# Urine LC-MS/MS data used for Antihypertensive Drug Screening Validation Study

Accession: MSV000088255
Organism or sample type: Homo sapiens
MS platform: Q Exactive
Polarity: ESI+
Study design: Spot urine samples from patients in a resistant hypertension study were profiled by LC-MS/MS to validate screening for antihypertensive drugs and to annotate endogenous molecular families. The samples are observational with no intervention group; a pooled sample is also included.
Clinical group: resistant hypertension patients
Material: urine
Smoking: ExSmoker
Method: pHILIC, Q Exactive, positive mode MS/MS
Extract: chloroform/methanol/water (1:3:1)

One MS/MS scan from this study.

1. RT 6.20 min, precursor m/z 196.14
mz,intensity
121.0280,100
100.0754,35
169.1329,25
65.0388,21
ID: Small ions: 100.0754 C5H10NO+.
